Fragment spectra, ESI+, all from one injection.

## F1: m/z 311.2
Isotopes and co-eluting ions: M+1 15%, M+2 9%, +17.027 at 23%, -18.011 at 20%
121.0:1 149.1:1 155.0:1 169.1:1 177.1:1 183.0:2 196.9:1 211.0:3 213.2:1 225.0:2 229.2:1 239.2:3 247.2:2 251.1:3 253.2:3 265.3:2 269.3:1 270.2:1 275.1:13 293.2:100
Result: Ion formula C18H31O4+; adduct and structure open. This scan alone may not settle the call. Eluted at 4520 s. Collision energy 35.

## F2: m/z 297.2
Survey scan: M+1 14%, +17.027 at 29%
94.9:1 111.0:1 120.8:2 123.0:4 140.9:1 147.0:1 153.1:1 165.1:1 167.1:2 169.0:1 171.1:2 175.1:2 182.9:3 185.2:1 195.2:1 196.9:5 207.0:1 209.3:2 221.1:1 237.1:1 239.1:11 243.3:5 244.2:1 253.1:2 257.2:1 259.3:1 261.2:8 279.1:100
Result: Tentative composition C18H33O3+. This scan alone may not settle the call. Eluted at 4586 s. Collision energy 35.

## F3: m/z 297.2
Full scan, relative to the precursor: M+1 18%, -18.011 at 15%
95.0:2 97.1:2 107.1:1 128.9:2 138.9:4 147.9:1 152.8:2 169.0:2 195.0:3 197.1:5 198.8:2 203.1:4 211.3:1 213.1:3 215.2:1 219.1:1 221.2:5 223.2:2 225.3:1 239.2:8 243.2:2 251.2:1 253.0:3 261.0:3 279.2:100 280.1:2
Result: Tentative composition C18H33O3+. This scan alone may not settle the call. Eluted at 4607 s. Collision energy 35.

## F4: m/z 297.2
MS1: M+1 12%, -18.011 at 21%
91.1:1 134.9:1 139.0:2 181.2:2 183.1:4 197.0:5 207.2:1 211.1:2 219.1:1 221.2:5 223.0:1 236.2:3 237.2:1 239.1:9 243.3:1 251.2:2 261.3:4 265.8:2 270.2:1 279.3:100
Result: Tentative composition C18H33O3+. Another ion of the same compound would help confirm this. Eluted at 4663 s. Collision energy 35.

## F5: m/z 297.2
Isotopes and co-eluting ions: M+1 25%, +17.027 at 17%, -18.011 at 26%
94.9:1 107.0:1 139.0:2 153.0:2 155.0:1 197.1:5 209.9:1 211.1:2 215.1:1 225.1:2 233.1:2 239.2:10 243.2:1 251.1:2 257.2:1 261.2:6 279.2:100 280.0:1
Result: Tentative composition C18H33O3+. Another ion of the same compound would help confirm this. Eluted at 4686 s. Collision energy 35.

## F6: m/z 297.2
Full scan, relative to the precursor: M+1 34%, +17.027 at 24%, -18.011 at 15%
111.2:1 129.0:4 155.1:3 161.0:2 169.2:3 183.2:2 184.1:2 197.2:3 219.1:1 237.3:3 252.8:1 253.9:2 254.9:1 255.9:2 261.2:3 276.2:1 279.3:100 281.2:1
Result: Tentative composition C18H33O3+. This scan alone may not settle the call. Eluted at 4738 s. Collision energy 35.

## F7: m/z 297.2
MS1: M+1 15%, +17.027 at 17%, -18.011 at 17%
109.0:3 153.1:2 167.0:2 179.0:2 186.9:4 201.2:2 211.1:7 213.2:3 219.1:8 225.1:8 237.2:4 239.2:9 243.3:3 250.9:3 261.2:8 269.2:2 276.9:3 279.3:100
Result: Tentative composition C18H33O3+. This scan alone may not settle the call. Eluted at 4767 s. Collision energy 35.

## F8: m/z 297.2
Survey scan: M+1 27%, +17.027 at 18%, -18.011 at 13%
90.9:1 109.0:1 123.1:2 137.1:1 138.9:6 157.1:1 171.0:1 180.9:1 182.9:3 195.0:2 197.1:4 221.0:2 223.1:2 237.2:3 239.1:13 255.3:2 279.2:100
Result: Tentative composition C18H33O3+. This scan alone may not settle the call. Eluted at 4838 s. Collision energy 35.

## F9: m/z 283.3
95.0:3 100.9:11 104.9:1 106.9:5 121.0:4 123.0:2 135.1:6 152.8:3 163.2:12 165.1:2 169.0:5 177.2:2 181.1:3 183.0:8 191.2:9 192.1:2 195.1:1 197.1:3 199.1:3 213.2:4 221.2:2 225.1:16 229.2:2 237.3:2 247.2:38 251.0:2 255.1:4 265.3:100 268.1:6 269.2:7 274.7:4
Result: Tentative composition C18H35O2+. The call may need more than this one scan. Eluted at 4841 s. Collision energy 35.

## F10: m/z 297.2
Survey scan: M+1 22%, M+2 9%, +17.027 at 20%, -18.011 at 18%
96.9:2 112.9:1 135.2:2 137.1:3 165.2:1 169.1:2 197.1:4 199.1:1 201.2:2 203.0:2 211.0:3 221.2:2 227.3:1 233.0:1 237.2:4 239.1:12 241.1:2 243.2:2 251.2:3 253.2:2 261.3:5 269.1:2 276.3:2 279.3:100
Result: Tentative composition C18H33O3+. This scan alone may not settle the call. Eluted at 4890 s. Collision energy 35.

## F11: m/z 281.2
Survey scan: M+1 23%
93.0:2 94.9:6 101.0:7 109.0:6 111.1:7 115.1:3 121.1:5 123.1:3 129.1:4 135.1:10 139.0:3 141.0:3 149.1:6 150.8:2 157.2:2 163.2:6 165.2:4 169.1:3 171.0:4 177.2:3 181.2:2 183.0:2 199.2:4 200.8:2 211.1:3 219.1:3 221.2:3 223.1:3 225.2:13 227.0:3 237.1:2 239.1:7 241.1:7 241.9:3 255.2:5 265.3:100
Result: Tentative composition C18H33O2+. Eluted at 4938 s. Collision energy 35.

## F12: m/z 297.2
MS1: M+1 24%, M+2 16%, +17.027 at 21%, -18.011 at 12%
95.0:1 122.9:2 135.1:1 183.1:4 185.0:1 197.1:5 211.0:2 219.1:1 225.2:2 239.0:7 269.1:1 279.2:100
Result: Tentative composition C18H33O3+. This scan alone may not settle the call. Eluted at 4942 s. Collision energy 35.

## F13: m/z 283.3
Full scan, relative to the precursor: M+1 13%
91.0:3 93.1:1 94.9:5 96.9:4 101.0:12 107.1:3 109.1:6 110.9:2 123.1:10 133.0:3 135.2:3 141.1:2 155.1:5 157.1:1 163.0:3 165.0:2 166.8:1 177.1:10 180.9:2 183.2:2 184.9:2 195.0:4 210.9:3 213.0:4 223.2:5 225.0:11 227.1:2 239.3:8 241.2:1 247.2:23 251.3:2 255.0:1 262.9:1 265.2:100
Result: Tentative composition C18H35O2+. This scan alone may not settle the call. Eluted at 4965 s. Collision energy 35.

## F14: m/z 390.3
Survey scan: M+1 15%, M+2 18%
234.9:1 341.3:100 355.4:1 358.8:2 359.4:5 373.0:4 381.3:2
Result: Tentative composition C24H40NO3+. This scan alone may not settle the call. Eluted at 4994 s. Collision energy 35.

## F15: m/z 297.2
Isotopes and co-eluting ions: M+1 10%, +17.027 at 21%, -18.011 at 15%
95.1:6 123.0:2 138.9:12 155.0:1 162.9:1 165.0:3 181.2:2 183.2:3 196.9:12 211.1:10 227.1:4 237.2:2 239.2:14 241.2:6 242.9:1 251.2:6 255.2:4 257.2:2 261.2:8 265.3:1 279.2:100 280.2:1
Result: Tentative composition C18H33O3+. Estimated probability 0.71. Eluted at 5018 s. Collision energy 35.

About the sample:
Instrument: LTQ-FT (Thermo Fisher Scientific)
Sample metadata: a blank or control run
Study: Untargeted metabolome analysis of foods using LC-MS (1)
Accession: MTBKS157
